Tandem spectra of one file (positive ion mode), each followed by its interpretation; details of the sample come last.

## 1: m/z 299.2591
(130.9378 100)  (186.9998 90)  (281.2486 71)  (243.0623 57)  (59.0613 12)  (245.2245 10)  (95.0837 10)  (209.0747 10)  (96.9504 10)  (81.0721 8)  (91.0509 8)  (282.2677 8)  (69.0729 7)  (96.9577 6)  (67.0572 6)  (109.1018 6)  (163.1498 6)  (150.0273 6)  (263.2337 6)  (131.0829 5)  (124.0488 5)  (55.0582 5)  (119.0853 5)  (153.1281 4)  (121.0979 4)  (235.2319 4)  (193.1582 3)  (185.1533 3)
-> C18H35O3+; most likely C18H34O3 as [M+H]+. No structure assigned. Some main peaks are unassigned, so the spectrum may be mixed. Elutes at 3.1 min.

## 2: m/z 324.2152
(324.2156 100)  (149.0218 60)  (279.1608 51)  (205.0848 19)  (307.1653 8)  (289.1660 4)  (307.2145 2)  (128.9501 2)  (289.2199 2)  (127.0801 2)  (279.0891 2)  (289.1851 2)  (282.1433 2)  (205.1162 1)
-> Tentative composition C18H30NO4+. The call may need more than this one scan. Elutes at 3.4 min.

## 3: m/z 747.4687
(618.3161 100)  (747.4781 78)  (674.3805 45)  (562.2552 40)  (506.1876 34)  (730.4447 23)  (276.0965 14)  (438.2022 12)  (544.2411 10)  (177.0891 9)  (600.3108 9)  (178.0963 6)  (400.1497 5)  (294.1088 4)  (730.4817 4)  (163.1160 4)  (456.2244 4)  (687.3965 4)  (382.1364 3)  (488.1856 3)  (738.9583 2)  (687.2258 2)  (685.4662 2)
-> Candidate ion formulas, none certain: C43H63N4O7+ 0.22. Neutral losses: NH3 to 730.4447. Elutes at 3.5 min.

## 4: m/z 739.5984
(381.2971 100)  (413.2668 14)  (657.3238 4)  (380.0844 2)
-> Tentative composition C42H84NaO8+. Elutes at 3.8 min.

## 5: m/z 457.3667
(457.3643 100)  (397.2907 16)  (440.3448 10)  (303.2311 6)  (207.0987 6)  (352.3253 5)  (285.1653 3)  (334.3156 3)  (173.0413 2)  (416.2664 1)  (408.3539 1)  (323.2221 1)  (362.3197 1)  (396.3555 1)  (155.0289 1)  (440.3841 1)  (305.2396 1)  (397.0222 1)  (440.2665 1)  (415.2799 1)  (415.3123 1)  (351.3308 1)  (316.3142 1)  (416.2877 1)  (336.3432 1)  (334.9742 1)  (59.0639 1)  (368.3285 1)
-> Tentative composition C28H50NaO3+. Another ion of the same compound would help confirm this. Elutes at 4.0 min.

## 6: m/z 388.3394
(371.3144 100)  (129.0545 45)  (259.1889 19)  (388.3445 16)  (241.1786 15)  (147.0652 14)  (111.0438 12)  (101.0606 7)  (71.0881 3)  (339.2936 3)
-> [M+NH4]+ of C22H42O4, probably Di(2-ethylhexyl) adipate, CCCCC(CC)COC(=O)CCCCC(=O)OCC(CC)CCCC. Elutes at 4.2 min.
Peak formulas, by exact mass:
  101.0606 = C5H9O2+
  111.0438 = C6H7O2+
  129.0545 = C6H9O3+
  147.0652 = C6H11O4+
  259.1889 = C14H27O4+ (*OC(=O)CCCCC(=O)OCC(CC)CCCC)
  371.3144 = C22H43O4+ (NH3 lost)
  388.3445 = precursor
Structure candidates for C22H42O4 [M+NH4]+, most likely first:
  Di(2-ethylhexyl) adipate, CCCCC(CC)COC(=O)CCCCC(=O)OCC(CC)CCCC: 85%
  Dioctyl adipate, CCCCCCCCOC(=O)CCCCC(=O)OCCCCCCCC: 7%
  not listed: 8%

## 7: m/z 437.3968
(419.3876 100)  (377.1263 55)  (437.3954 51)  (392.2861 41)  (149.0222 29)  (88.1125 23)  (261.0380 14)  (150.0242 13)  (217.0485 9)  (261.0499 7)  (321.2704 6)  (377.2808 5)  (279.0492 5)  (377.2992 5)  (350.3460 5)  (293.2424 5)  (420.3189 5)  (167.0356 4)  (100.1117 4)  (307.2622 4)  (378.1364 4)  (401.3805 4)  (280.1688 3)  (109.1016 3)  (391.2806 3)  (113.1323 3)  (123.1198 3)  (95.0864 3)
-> Neutral losses: H2O to 419.3876. By mass alone: 88.1125 C5H14N+. Elutes at 4.5 min.

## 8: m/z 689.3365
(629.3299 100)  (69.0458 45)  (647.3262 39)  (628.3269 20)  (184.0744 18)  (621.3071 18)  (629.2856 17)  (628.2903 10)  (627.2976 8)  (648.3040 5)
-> Neutral losses: C2H2O to 647.3262. By mass alone: 69.0458 C3H5N2+. Elutes at 4.8 min.

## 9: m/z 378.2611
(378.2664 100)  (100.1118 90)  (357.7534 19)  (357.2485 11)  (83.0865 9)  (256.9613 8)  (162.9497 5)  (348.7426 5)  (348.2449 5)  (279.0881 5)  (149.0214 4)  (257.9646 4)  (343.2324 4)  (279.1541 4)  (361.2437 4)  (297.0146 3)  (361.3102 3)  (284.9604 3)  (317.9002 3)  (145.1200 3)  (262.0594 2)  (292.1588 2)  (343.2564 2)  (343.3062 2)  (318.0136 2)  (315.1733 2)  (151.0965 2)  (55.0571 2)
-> C22H36NO4+; most likely C22H35NO4 as [M+H]+. No structure assigned. Class: Benzene and substituted derivatives. Elutes at 5.1 min.
Peak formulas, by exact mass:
  83.0865 = C6H11+
  100.1118 = C6H14N+
  378.2664 = precursor
Structure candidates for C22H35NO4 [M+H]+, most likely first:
  CCCCCCCCOC(=O)c1ccccc1C(=O)OCCN(CC)CC: 17%
  not listed: 83%

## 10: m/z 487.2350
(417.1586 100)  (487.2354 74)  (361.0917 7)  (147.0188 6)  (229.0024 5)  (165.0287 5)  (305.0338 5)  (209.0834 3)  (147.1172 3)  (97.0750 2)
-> C24H41O6P2+; most likely C24H40O6P2 as [M+H]+. No structure assigned. Elutes at 5.2 min.
Peak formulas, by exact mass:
  229.0024 = C5H11O6P2+
  305.0338 = C11H15O6P2+ (C13H26 lost)
  417.1586 = C19H31O6P2+ (C5H10 lost)
  487.2354 = precursor
Structure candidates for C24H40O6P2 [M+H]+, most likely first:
  CC(C)(C)COP1OCC2(CO1)COP(Oc1ccc(C(C)(C)C)cc1C(C)(C)C)OC2 (in silico): 20%
  not listed: 80%

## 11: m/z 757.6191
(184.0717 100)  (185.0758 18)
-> Composition C43H86N2O6P+; not identified further. Elutes at 6.6 min.

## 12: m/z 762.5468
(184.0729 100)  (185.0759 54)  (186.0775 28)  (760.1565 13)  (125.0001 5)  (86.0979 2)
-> Tentative composition C44H77NO7P+. Class: Glycerophospholipids. Elutes at 6.9 min.
Peak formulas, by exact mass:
  125.0001 = C2H6O4P+
  184.0729 = C5H15NO4P+

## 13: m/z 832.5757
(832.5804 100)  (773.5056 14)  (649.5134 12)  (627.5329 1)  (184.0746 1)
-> C46H84NNaO8P+; most likely C46H84NO8P as [M+Na]+. No structure assigned. Class: Glycerophospholipids. Elutes at 7.0 min.
Peak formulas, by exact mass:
  184.0746 = C12H10NO+
  773.5056 = C43H75NaO8P+ (C3H9N lost)
  832.5804 = precursor

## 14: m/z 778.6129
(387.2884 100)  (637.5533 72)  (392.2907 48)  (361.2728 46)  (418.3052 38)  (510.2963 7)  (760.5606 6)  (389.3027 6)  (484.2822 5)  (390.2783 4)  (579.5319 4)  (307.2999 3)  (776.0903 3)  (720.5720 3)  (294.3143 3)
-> Tentatively the lipid HexCer 38:1;O2 (C44H85NO8, [M+Na]+). Another ion of the same compound would help confirm this. Elutes at 7.4 min.

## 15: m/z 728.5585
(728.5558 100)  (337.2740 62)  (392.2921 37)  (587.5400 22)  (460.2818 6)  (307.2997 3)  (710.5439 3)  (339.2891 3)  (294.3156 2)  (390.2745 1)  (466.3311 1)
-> Tentatively the lipid PE O-36:3 (C41H78NO7P, [M+H]+). Elutes at 7.4 min.
Peak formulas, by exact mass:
  307.2997 = C21H39O+
  337.2740 = C21H37O3+
  339.2891 = C21H39O3+
  460.2818 = C23H43NO6P+
  587.5400 = C39H71O3+ (C2H8NO4P lost)
  710.5439 = C41H77NO6P+ (H2O lost)
  728.5558 = precursor

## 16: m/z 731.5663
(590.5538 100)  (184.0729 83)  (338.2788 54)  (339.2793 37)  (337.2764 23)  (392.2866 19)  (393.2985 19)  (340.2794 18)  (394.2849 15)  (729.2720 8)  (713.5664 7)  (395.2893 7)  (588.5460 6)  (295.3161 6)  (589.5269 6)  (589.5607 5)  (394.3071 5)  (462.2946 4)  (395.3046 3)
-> Tentative composition C40H80N2O7P+. Elutes at 7.4 min.
Peak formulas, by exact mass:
  184.0729 = C5H15NO4P+
  393.2985 = C24H41O4+
  588.5460 = C35H75NO3P+ (C5H5NO4 lost)

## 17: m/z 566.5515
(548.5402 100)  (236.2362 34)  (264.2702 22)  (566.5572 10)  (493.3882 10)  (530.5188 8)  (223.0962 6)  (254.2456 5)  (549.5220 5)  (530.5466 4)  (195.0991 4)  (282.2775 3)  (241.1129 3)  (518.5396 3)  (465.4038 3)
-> Candidate ion formulas, none certain: C36H72NO3+ 0.92. Top candidate: [M+H]+ of C36H71NO3. Assuming C36H72NO3+: fragment formulas: 549.5220 C36H69O3+, 548.5402 C36H70NO2+, 236.2362 C16H30N+. Neutral losses: H2O to 548.5402. Elutes at 7.5 min.

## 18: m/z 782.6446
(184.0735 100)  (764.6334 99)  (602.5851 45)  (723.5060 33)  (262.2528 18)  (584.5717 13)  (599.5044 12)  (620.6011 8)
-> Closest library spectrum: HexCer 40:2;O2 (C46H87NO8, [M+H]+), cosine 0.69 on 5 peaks; too weak to name it. Neutral losses: H2O to 764.6334, C6H12O6 to 602.5851. Elutes at 7.6 min.

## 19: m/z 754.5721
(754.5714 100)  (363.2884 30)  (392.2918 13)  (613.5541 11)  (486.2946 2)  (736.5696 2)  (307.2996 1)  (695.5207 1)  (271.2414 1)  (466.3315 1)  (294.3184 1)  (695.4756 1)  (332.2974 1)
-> Tentatively the lipid PE O-38:4 (C43H80NO7P, [M+H]+). Elutes at 7.6 min.
Peak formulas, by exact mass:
  363.2884 = C23H39O3+
  486.2946 = C25H45NO6P+
  613.5541 = C41H73O3+ (C2H8NO4P lost)
  754.5714 = precursor

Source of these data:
Sample origin: Homo sapiens
Material: serum
Treatment: subcutaneous leptin
Clinical group: fatty liver disease (NAFLD)
Time: 12 months
Method: positive mode QTOF
Title: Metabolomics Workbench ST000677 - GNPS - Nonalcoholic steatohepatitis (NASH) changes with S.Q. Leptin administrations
